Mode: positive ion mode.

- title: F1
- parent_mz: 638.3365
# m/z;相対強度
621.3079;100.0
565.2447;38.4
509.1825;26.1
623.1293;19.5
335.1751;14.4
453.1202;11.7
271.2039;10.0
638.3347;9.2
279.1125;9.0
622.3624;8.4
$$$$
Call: Best ion formula, uncertain: C33H54NO7P2+. Confidence 0.59. Eluted at 4.8 min.
Chance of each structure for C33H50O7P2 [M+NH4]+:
- CC(C)(C)c1ccc(OP2OCC3(CO2)COP(=O)(Oc2ccc(C(C)(C)C)cc2C(C)(C)C)OC3)c(C(C)(C)C)c1, p=39%
- other, p=61%
Assigned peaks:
- 271.2039 C19H27O+
- 453.1202 C21H27O7P2+
- 509.1825 C25H35O7P2+
- 565.2447 C29H43O7P2+ loss of C4H11N
- 621.3079 C33H51O7P2+ loss of NH3
- 638.3347 precursor

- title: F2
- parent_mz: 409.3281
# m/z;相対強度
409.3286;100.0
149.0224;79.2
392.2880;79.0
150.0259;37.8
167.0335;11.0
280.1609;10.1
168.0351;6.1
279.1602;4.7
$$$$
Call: Best ion formula, uncertain: C23H46NaO4+. This ion alone may not settle the call. Eluted at 4.1 min.

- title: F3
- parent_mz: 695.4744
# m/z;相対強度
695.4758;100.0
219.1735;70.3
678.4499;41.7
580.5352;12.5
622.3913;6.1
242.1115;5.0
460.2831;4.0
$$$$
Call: Best ion formula, uncertain: C40H63N4O6+. Confidence 0.67. Eluted at 4.1 min.
Assigned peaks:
- 219.1735 C15H23O+
- 460.2831 C30H38NO3+
- 678.4499 C40H60N3O6+ loss of NH3
- 695.4758 precursor

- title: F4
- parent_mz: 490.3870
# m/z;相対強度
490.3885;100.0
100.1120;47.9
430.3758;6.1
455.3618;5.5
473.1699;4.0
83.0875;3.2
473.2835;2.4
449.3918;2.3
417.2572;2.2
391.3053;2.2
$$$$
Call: Best ion formula, uncertain: C30H52NO4+. A better scan would help confirm this. Confidence 0.86. Eluted at 5.0 min.
Assigned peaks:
- 100.1120 C6H14N+
- 490.3885 precursor

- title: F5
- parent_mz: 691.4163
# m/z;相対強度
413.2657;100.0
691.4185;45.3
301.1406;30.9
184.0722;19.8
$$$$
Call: Likely formula C40H60O8 ([M+Na]+, ion C40H60NaO8+). Confidence 0.75. Eluted at 4.9 min.
Assigned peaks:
- 184.0722 C9H12O4+•
- 301.1406 C16H22NaO4+
- 691.4185 precursor

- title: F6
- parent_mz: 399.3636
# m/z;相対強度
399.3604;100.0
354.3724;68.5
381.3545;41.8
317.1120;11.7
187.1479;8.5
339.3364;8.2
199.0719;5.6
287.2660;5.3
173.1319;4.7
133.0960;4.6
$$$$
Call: Best ion formula, uncertain: C28H47O+. A better scan would help confirm this. Eluted at 5.1 min.

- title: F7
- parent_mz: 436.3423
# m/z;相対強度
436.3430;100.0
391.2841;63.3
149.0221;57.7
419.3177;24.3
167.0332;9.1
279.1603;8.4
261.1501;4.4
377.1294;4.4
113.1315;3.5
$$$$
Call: The ion is C26H46NO4+. A better scan would help confirm this. Confidence 0.93. Eluted at 5.0 min.
Chance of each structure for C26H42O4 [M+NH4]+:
- Diisononyl phthalate, CC(C)CCCCCCOC(=O)c1ccccc1C(=O)OCCCCCCC(C)C, p=26%
- Dinonyl phthalate, CCCCCCCCCOC(=O)c1ccccc1C(=O)OCCCCCCCCC, p=6%
- Octyl decyl phthalate, CCCCCCCCCCOC(=O)c1ccccc1C(=O)OCCCCCCCC, p=5%
- 2-(11-methylheptadecoxycarbonyl)benzoic acid, CCCCCCC(C)CCCCCCCCCCOC(=O)c1ccccc1C(=O)O, p=3%
- other, p=60%
Assigned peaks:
- 113.1315 C8H17+
- 149.0221 C8H5O3+
- 167.0332 C8H7O4+
- 391.2841 C24H39O4+ loss of C2H7N
- 436.3430 precursor

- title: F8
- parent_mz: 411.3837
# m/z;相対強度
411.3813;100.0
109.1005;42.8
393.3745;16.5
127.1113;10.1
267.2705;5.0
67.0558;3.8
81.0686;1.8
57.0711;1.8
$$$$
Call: Best ion formula, uncertain: C26H51O3+. A better scan would help confirm this. Confidence 0.78. Eluted at 4.6 min.
Assigned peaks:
- 109.1005 C8H13+
- 127.1113 C8H15O+
- 411.3813 precursor

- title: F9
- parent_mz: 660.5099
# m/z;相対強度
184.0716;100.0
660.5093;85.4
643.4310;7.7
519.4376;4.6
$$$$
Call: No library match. Candidate ion formulas, none certain: C42H66N3O3+ 0.10. Eluted at 5.1 min.

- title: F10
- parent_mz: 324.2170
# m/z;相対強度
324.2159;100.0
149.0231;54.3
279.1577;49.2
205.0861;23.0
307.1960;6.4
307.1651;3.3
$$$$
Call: The ion is C18H30NO4+. A better scan would help confirm this. Confidence 0.93. Eluted at 5.0 min.
Assigned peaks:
- 149.0231 C8H5O3+
- 279.1577 C16H23O4+ loss of C2H7N
- 324.2159 precursor

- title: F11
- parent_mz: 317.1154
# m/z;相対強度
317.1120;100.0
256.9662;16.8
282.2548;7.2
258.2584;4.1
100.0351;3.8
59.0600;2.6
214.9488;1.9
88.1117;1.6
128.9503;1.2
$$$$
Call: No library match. No confident formula. Fragments with one fitting formula: 88.1117 C5H14N+, 59.0600 C2H7N2+. Eluted at 5.1 min.

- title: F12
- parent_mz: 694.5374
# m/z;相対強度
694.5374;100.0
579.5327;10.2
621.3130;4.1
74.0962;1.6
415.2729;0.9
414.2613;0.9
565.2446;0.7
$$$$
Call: The ion is C37H77NO8P+. A better scan would help confirm this. Eluted at 5.1 min.

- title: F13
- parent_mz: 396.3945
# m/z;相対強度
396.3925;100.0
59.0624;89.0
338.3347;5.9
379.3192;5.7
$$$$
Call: Best ion formula, uncertain: C24H50N3O+. This ion alone may not settle the call. Eluted at 4.6 min.

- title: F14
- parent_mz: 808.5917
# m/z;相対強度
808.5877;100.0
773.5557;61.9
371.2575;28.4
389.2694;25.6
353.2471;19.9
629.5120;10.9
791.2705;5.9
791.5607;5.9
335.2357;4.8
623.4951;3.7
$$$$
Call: Best ion formula, uncertain: C46H82NO10+. Confidence 0.80. Eluted at 4.7 min.
Assigned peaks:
- 335.2357 C24H31O+
- 353.2471 C24H33O2+
- 371.2575 C24H35O3+
- 389.2694 C24H37O4+
- 629.5120 C40H69O5+
- 773.5557 C46H77O9+ loss of H2O + NH3
- 791.5607 C46H79O10+ loss of NH3
- 808.5877 precursor

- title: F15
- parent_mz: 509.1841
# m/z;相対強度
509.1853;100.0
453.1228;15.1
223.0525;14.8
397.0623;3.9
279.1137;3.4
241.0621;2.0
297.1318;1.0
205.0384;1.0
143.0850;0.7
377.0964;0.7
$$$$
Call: Likely metal adduct ion. Confidence 0.66. Eluted at 4.7 min.

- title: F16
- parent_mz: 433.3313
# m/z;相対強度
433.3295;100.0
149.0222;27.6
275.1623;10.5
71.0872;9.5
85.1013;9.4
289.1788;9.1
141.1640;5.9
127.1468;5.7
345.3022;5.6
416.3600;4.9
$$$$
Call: Likely formula C27H44O4 ([M+H]+, ion C27H45O4+). A better scan would help confirm this. Confidence 0.92. Eluted at 5.1 min.
Chance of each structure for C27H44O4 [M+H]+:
- 2-O-decyl 1-O-nonyl benzene-1,2-dicarboxylate, CCCCCCCCCCOC(=O)c1ccccc1C(=O)OCCCCCCCCC, p=13%
- other, p=87%
Assigned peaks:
- 85.1013 C6H13+
- 141.1640 C10H21+
- 149.0222 C8H5O3+
- 275.1623 C17H23O3+
- 289.1788 C18H25O3+
- 433.3295 precursor

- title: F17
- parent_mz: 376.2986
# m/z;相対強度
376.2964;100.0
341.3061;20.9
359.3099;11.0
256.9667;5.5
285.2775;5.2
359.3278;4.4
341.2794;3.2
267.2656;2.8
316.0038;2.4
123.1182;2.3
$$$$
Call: Best ion formula, uncertain: C22H43KNO+. This ion alone may not settle the call. Eluted at 4.6 min.

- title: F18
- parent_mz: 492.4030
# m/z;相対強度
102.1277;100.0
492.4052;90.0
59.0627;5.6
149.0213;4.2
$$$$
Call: Best ion formula, uncertain: C30H54NO4+. A better scan would help confirm this. Confidence 0.72. Eluted at 5.0 min.
Assigned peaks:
- 102.1277 C6H16N+
- 492.4052 precursor

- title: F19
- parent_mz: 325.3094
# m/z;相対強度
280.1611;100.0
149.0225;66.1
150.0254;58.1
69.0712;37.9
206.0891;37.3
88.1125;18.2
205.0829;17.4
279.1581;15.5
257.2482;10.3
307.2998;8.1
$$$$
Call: Best ion formula, uncertain: C21H41O2+. A better scan would help confirm this. Eluted at 4.3 min.

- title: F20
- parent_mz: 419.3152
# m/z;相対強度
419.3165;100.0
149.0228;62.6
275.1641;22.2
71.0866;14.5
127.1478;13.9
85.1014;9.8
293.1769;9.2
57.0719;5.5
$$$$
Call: [M+H]+ of C26H42O4; probably Diisononyl phthalate, CC(C)CCCCCCOC(=O)c1ccccc1C(=O)OCCCCCCC(C)C or a near isomer. Confidence 0.76. Eluted at 4.9 min.
Chance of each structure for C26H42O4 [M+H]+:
- Diisononyl phthalate, CC(C)CCCCCCOC(=O)c1ccccc1C(=O)OCCCCCCC(C)C, p=76%
- Bis(3,5,5-trimethylhexyl) phthalate, CC(CCOC(=O)c1ccccc1C(=O)OCCC(C)CC(C)(C)C)CC(C)(C)C, p=8%
- other, p=16%
Assigned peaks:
- 85.1014 C6H13+
- 127.1478 C9H19+
- 149.0228 C8H5O3+
- 275.1641 C17H23O3+
- 419.3165 precursor

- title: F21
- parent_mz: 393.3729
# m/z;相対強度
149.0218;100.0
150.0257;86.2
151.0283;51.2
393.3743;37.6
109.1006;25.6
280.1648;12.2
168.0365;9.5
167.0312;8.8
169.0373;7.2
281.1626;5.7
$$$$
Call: Best ion formula, uncertain: C26H49O2+. This ion alone may not settle the call. Some main peaks are unassigned, so the spectrum may be mixed. Eluted at 4.6 min.

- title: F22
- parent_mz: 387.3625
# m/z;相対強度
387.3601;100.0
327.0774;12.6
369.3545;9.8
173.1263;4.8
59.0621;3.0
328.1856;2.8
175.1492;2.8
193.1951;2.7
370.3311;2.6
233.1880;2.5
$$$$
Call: The ion is C27H47O+. A better scan would help confirm this. Eluted at 4.3 min.

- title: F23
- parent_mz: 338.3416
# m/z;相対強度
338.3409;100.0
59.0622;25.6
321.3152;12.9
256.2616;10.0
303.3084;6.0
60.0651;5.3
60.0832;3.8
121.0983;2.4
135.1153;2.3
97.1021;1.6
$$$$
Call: The ion is C22H44NO+. A better scan would help confirm this. Eluted at 4.2 min.

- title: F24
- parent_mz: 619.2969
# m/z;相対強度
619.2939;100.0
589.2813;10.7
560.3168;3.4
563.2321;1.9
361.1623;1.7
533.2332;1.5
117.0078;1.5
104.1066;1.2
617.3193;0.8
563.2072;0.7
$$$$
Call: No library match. No confident formula. Precursor loses C4H8 to 563.2321. Fragments with one fitting formula: 104.1066 C5H14NO+. Eluted at 4.4 min.

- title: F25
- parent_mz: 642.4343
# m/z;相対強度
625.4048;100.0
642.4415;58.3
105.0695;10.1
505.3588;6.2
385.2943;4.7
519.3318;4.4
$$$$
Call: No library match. Candidate ion formulas, none certain: C33H60N3O9+ 0.22. Precursor loses NH3 to 625.4048. Fragments with one fitting formula: 105.0695 C8H9+. Eluted at 5.0 min.

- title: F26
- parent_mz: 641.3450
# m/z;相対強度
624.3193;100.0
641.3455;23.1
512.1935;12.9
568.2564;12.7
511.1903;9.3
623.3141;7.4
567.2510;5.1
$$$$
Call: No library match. Candidate ion formulas, none certain: C35H50ClN4O5+ 0.09. Precursor loses NH3 to 624.3193. Eluted at 4.7 min.

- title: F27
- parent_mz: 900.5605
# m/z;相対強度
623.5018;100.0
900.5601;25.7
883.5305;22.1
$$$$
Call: Likely formula C47H79O13P ([M+NH4]+, ion C47H83NO13P+). Class: Glycerophospholipids. Confidence 0.90. Eluted at 5.1 min.
Assigned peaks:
- 883.5305 C47H80O13P+ loss of NH3
- 900.5601 precursor

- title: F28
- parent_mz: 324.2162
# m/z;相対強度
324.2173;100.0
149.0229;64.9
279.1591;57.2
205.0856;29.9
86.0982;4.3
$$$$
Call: Best ion formula, uncertain: C18H30NO4+. A better scan would help confirm this. Confidence 0.88. Eluted at 4.5 min.
Assigned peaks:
- 149.0229 C8H5O3+
- 279.1591 C16H23O4+ loss of C2H7N
- 324.2173 precursor

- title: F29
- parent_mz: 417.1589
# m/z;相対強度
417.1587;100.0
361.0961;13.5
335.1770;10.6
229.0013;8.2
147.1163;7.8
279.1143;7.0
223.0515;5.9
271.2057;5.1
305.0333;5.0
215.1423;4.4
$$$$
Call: Likely CC(C)(C)c1ccc(OP2OCC3(COP(O)OC3)CO2)c(C(C)(C)C)c1 (C19H30O6P2, [M+H]+). Confidence 0.79. Eluted at 4.6 min.
Chance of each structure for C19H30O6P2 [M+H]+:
- CC(C)(C)c1ccc(OP2OCC3(COP(O)OC3)CO2)c(C(C)(C)C)c1, p=79%
- other, p=21%
Assigned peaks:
- 147.1163 C11H15+
- 215.1423 C15H19O+
- 223.0515 C11H12O3P+
- 229.0013 C5H11O6P2+ (*OP1OCC2(COP(O)OC2)CO1)
- 279.1143 C15H20O3P+
- 305.0333 C11H15O6P2+
- 335.1770 C19H28O3P+ loss of H3O3P
- 361.0961 C15H23O6P2+ loss of C4H8
- 417.1587 precursor

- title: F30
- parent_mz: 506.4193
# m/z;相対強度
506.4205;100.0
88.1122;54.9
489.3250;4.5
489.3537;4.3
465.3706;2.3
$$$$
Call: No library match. Candidate ion formulas, none certain: C31H56NO4+ 0.11. Fragments with one fitting formula: 88.1122 C5H14N+. Eluted at 5.0 min.

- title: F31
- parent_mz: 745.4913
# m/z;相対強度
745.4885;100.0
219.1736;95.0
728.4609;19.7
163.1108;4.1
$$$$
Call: [M+NH4]+ of C44H61N3O6; best candidate, uncertain: CC(C)(C)c1cc(Cn2c(=O)n(Cc3cc(C(C)(C)C)c(O)c(C(C)(C)C)c3)c(=O)n(Cc3cc(C(C)(C)C)c(O)c(C(C)(C)C)c3)c2=O)ccc1O. Class: Benzene and substituted derivatives. Confidence 0.67. Eluted at 4.2 min.
Chance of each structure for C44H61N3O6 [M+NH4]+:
- CC(C)(C)c1cc(Cn2c(=O)n(Cc3cc(C(C)(C)C)c(O)c(C(C)(C)C)c3)c(=O)n(Cc3cc(C(C)(C)C)c(O)c(C(C)(C)C)c3)c2=O)ccc1O, p=67%
- other, p=33%
Assigned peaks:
- 163.1108 C11H15O+
- 219.1736 C15H23O+
- 728.4609 C44H62N3O6+ loss of NH3
- 745.4885 precursor

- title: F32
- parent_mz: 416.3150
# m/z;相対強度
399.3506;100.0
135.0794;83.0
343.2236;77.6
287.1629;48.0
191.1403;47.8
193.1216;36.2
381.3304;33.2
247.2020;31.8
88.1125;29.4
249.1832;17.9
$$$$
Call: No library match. No confident formula. Fragments with one fitting formula: 88.1125 C5H14N+. Eluted at 4.4 min.

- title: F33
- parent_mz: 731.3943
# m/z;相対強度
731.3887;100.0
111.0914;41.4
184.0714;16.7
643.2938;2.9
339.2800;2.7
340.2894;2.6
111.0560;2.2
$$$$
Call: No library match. No confident formula. Fragments with one fitting formula: 111.0914 C6H11N2+, 111.0560 C5H7N2O+. Eluted at 4.7 min.

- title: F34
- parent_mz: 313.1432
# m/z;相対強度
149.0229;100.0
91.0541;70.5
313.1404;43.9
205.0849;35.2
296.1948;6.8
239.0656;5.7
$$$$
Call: [M+H]+ of C19H20O4; probably Benzyl butyl phthalate, CCCCOC(=O)c1ccccc1C(=O)OCc1ccccc1 or a near isomer. Confidence 0.72. Eluted at 5.1 min.
Chance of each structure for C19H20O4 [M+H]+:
- Benzyl butyl phthalate, CCCCOC(=O)c1ccccc1C(=O)OCc1ccccc1, p=72%
- other, p=28%
Assigned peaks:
- 91.0541 C7H7+
- 149.0229 C8H5O3+
- 205.0849 C12H13O3+
- 313.1404 precursor

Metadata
Species: Mus musculus
Run details: time: 24 weeks of age; material: sciatic nerve; treatment: high-fat diet plus streptozotocin, diet reversed to control; strain: C57BL/6
Study: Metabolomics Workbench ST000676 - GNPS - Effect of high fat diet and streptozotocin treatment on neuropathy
